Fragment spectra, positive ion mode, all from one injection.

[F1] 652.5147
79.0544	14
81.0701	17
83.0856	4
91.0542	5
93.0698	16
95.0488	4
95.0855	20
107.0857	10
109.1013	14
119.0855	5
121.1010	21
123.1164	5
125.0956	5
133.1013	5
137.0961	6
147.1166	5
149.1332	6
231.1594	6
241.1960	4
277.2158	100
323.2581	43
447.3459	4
Tentative formulas, best first: C38H70NO7+, score 0.83. Under C38H70NO7+: fragments: 447.3459 C28H47O4+, 323.2581 C20H35O3+, 277.2158 C18H29O2+, 231.1594 C12H23O4+, 149.1332 C11H17+, 147.1166 C11H15+, 137.0961 C9H13O+, 133.1013 C10H13+, 125.0956 C8H13O+, 123.1164 C9H15+, 121.1010 C9H13+, 119.0855 C9H11+, 109.1013 C8H13+, 107.0857 C8H11+, 95.0855 C7H11+, 93.0698 C7H9+, 91.0542 C7H7+, 81.0701 C6H9+, 79.0544 C6H7+. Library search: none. Retention 892 s.

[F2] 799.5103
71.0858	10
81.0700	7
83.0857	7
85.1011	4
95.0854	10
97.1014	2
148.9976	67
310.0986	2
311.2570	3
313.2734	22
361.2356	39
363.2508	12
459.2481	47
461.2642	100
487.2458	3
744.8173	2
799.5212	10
Low-mass fragments fit 95.0854 C7H11+, 83.0857 C6H11+, 81.0700 C6H9+, 71.0858 C5H11+. No confident formula. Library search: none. Retention 925 s.

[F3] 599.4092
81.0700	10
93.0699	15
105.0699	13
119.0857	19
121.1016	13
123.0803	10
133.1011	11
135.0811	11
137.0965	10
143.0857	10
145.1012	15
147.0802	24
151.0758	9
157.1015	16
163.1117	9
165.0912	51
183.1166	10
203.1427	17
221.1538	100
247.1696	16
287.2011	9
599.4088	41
Ion formula probably C40H55O4+. (p = 0.81). Retention 886 s.
Peak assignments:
81.0700 C6H9+
93.0699 C7H9+
105.0699 C8H9+
119.0857 C9H11+
121.1016 C9H13+
123.0803 C8H11O+
133.1011 C10H13+
135.0811 C9H11O+
137.0965 C9H13O+
143.0857 C11H11+
145.1012 C11H13+
147.0802 C10H11O+
151.0758 C9H11O2+
157.1015 C12H13+
163.1117 C11H15O+
165.0912 C10H13O2+
183.1166 C14H15+
203.1427 C14H19O+
221.1538 C14H21O2+
247.1696 C16H23O2+
287.2011 C19H27O2+
599.4088 C40H55O4+ (precursor)

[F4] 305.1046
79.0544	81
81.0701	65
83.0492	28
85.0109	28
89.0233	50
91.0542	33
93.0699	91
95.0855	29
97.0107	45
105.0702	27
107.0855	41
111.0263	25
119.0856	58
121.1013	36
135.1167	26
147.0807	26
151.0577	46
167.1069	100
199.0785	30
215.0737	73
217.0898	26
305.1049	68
Tentative formulas, best first: C13H21O6S+, score 0.81. If right, neutral C13H20O6S, [M+H]+. Under C13H21O6S+: peaks explained: 217.0898 C10H17O3S+, 215.0737 C10H15O3S+, 199.0785 C10H15O2S+, 167.1069 C10H15O2+, 151.0577 C9H11S+, 147.0807 C10H11O+, 135.1167 C10H15+, 121.1013 C9H13+, 119.0856 C9H11+, 111.0263 C6H7S+, 107.0855 C8H11+, 105.0702 C8H9+, 97.0107 C5H5S+, 95.0855 C7H11+, 93.0699 C7H9+, 91.0542 C7H7+, 89.0233 C3H5O3+, 85.0109 C4H5S+, 83.0492 C5H7O+, 81.0701 C6H9+, 79.0544 C6H7+. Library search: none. Retention 935 s.

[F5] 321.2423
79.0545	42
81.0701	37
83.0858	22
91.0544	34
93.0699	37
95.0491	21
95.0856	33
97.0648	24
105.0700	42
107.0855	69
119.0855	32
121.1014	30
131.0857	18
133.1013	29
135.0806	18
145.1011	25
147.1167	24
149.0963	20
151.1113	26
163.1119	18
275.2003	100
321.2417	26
A weak lead: FA 18:4;O ethyl ester, C20H32O3, [M+H]+. (p = 0.69). Retention 919 s.
Peak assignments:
79.0545 C6H7+
81.0701 C6H9+
83.0858 C6H11+
91.0544 C7H7+
93.0699 C7H9+
95.0491 C6H7O+
95.0856 C7H11+
97.0648 C6H9O+
105.0700 C8H9+
107.0855 C8H11+
119.0855 C9H11+
121.1014 C9H13+
131.0857 C10H11+
133.1013 C10H13+
135.0806 C9H11O+
145.1011 C11H13+
147.1167 C11H15+
149.0963 C10H13O+
151.1113 C10H15O+
163.1119 C11H15O+
275.2003 C18H27O2+
321.2417 C20H33O3+ (precursor)

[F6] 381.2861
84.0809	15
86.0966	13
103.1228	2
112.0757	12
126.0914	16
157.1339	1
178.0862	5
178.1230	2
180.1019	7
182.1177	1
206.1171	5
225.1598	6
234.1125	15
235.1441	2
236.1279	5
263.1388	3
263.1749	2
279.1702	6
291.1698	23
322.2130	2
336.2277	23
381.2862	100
Mass differences fit C2H7N to 336.2277. Low-mass fragments fit 126.0914 C7H12NO+, 112.0757 C6H10NO+, 103.1228 C5H15N2+, 86.0966 C5H12N+, 84.0809 C5H10N+. Possible markers: 86.0966 (leucine or isoleucine immonium), 84.0809 (lysine or pipecolate immonium). Tentative formulas, best first: C20H37N4O3+, score 0.14. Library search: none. Retention 930 s.

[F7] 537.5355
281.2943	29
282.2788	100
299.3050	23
[M+H]+ of C34H68N2O2; probably N-[2-(hexadecanoylamino)ethyl]hexadecanamide, CCCCCCCCCCCCCCCC(=O)NCCNC(=O)CCCCCCCCCCCCCCC or a near isomer. Class: Fatty Acyls. (p = 0.73). Retention 899 s.
Candidates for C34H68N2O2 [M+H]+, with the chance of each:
N-[2-(hexadecanoylamino)ethyl]hexadecanamide, CCCCCCCCCCCCCCCC(=O)NCCNC(=O)CCCCCCCCCCCCCCC: 73%
2-hexyl-N-[2-(2-hexyldecanoylamino)ethyl]decanamide, CCCCCCCCC(CCCCCC)C(=O)NCCNC(=O)C(CCCCCC)CCCCCCCC: 4%
something else: 23%
Peak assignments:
281.2943 C18H37N2+
282.2788 C18H36NO+
299.3050 C18H39N2O+

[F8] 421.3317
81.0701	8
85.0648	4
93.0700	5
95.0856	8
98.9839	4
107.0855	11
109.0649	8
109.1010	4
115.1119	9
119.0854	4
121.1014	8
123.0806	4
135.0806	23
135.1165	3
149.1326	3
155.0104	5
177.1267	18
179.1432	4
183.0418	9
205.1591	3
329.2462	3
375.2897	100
Ion C26H45O4+, likely [M+H]+ of C26H44O4; structure open. This scan alone may not settle the call. (p = 0.71). Retention 897 s.
Candidates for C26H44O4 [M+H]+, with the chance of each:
Obeticholic acid, CCC1C(O)C2C3CCC(C(C)CCC(=O)O)C3(C)CCC2C2(C)CCC(O)CC12: 14%
ethyl 2,4-dimethoxy-6-pentadecylbenzoate, CCCCCCCCCCCCCCCc1cc(OC)cc(OC)c1C(=O)OCC: 4%
CCOC(=O)C(C1CCCCC1)C1(C(C(=O)OCC)C2CCCCC2)CCCCC1: 4%
something else: 78%
Peak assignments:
81.0701 C6H9+
85.0648 C5H9O+
93.0700 C7H9+
95.0856 C7H11+
107.0855 C8H11+
109.0649 C7H9O+
115.1119 C7H15O+
121.1014 C9H13+
135.0806 C9H11O+
177.1267 C12H17O+
375.2897 C24H39O3+

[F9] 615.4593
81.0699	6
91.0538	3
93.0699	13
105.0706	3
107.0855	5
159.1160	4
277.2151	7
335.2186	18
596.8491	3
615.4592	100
Ion formula probably C36H64NaO6+. (p = 0.83). Retention 903 s.
Peak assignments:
81.0699 C6H9+
91.0538 C7H7+
93.0699 C7H9+
105.0706 C8H9+
107.0855 C8H11+
159.1160 C12H15+
335.2186 C18H32NaO4+
615.4592 C36H64NaO6+ (precursor)

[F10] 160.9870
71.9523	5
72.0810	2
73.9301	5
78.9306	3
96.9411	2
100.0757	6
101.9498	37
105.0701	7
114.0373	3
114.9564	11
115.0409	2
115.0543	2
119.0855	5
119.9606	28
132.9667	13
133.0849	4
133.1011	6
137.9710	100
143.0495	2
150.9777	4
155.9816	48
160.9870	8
Likely inorganic or metal-containing ion. (p = 0.80). Retention 933 s.

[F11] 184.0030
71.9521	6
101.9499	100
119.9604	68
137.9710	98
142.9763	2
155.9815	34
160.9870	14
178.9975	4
Likely inorganic or metal-containing ion. (p = 0.80). Retention 932 s.

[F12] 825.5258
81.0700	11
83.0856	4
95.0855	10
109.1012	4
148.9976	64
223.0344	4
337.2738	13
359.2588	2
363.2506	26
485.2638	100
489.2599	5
Low-mass fragments fit 95.0855 C7H11+, 81.0700 C6H9+. No confident formula. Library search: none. Retention 907 s.

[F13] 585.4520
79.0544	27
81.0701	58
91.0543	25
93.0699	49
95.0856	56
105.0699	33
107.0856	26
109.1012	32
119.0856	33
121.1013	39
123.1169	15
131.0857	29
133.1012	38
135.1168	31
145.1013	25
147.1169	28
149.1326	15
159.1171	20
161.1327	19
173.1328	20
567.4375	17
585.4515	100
Ion formula probably C37H61O5+. Retention 906 s.
Peak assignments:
79.0544 C6H7+
81.0701 C6H9+
91.0543 C7H7+
93.0699 C7H9+
95.0856 C7H11+
105.0699 C8H9+
107.0856 C8H11+
109.1012 C8H13+
119.0856 C9H11+
121.1013 C9H13+
123.1169 C9H15+
131.0857 C10H11+
133.1012 C10H13+
135.1168 C10H15+
145.1013 C11H13+
147.1169 C11H15+
149.1326 C11H17+
159.1171 C12H15+
161.1327 C12H17+
173.1328 C13H17+
585.4515 C37H61O5+ (precursor)

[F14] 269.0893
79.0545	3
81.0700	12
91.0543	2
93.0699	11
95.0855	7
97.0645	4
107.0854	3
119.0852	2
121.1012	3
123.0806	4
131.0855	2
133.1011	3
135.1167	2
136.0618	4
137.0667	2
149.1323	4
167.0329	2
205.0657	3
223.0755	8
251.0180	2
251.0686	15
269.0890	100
Ion formula probably C13H14N2NaO3+. Possibly formed in the source. (p = 0.77). Retention 935 s.
Peak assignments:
79.0545 C6H7+
81.0700 C6H9+
91.0543 C7H7+
93.0699 C7H9+
95.0855 C7H11+
97.0645 C6H9O+
107.0854 C8H11+
119.0852 C9H11+
121.1012 C9H13+
123.0806 C8H11O+
131.0855 C10H11+
133.1011 C10H13+
269.0890 C13H14N2NaO3+ (precursor)

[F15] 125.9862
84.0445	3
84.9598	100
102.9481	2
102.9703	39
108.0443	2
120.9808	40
Probably not a sample metabolite as such: calcium adduct ion, CaC3H4NO2+. (p = 0.65). Retention 933 s.

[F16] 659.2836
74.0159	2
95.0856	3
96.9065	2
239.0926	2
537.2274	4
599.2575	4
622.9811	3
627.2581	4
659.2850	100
Ion formula probably C37H40N4NaO6+. Class: Tetrapyrroles and derivatives. Another ion of the same compound would help confirm this. (p = 0.77). Retention 899 s.
Peak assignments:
95.0856 C7H11+
627.2581 C36H36N4NaO5+
659.2850 C37H40N4NaO6+ (precursor)

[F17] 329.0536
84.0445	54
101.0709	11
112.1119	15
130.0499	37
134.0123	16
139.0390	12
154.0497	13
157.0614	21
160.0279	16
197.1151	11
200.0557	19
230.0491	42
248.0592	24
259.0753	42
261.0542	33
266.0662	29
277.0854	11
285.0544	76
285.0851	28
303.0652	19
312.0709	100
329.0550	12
Ion formula C14H14KN2O5+; adduct and structure open. Another ion of the same compound would help confirm this. Retention 934 s.

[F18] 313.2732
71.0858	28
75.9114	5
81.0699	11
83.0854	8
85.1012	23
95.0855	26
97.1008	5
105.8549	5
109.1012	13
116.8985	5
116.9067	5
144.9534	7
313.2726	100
Probably MG 16:0, C19H38O4, as [M+H-H2O]+. (p = 0.76). Retention 923 s.
Peak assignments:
71.0858 C5H11+
81.0699 C6H9+
83.0854 C6H11+
85.1012 C6H13+
95.0855 C7H11+
97.1008 C7H13+
109.1012 C8H13+
313.2726 C19H37O3+ (precursor)

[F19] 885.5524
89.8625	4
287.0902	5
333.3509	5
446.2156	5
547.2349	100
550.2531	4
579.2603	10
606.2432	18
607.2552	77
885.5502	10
[M+H]+ of C55H72N4O6; a weak lead is Pheophytin-b, C=Cc1c(C)c2cc3nc(c4c5[nH]c(cc6nc(cc1[nH]2)C(C=O)=C6CC)c(C)c5C(=O)C4C(=O)OC)C(CCC(=O)OCC=C(C)CCCC(C)CCCC(C)CCCC(C)C)C3C or something close to it. Class: Tetrapyrroles and derivatives. (p = 0.66). Retention 915 s.
Candidates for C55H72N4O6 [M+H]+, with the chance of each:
Pheophytin-b, C=Cc1c(C)c2cc3nc(c4c5[nH]c(cc6nc(cc1[nH]2)C(C=O)=C6CC)c(C)c5C(=O)C4C(=O)OC)C(CCC(=O)OCC=C(C)CCCC(C)CCCC(C)CCCC(C)C)C3C: 66%
something else: 34%
Peak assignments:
333.3509 C24H45+
547.2349 C33H31N4O4+
579.2603 C34H35N4O5+
607.2552 C35H35N4O6+
885.5502 C55H73N4O6+ (precursor)

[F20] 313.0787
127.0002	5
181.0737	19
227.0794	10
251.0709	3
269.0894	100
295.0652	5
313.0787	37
[M+Na]+ of C14H14N2O5; probably Malonyltryptophan, O=C(O)CC(=O)NC(Cc1c[nH]c2ccccc12)C(=O)O or a near isomer. Class: Carboxylic acids and derivatives. (p = 0.79). Retention 933 s.
Candidates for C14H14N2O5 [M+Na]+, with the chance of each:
Malonyltryptophan, O=C(O)CC(=O)NC(Cc1c[nH]c2ccccc12)C(=O)O: 47%
something else: 53%
Peak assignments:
127.0002 C3H4NaO4+
181.0737 C10H10N2Na+
227.0794 C11H12N2NaO2+
269.0894 C13H14N2NaO3+
313.0787 C14H14N2NaO5+ (precursor)

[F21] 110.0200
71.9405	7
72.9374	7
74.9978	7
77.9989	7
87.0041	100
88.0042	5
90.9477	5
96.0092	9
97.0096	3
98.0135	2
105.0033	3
Probably not a sample metabolite as such: magnesium adduct ion, MgC2H4N3O+. (p = 0.92). Retention 931 s.

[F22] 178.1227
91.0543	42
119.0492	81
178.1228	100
Ion formula C11H16NO+; adduct and structure open. (p = 1.00). Retention 918 s.
Candidates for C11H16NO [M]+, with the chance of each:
trimethyl(phenacyl)azanium, C[N+](C)(C)CC(=O)c1ccccc1: 28%
(2-formylphenyl)methyl-trimethylazanium, C[N+](C)(C)Cc1ccccc1C=O: 18%
[(E)-2-(4-hydroxyphenyl)ethenyl]-trimethylazanium, C[N+](C)(C)C=Cc1ccc(O)cc1: 13%
trimethyl-(4-methylbenzoyl)azanium, Cc1ccc(C(=O)[N+](C)(C)C)cc1: 5%
something else: 36%
Peak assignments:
91.0543 C7H7+
119.0492 C8H7O+
178.1228 C11H16NO+ (precursor)

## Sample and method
Organism: Solanum lycopersicum
MS platform: Q Exactive
Extract: methanol-water (1:1)
Method: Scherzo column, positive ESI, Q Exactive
Time: 24h
Material: Seedling
Project: Tomato Endophyte Positive Mode
Tags: Tomato, Endophyte
Repository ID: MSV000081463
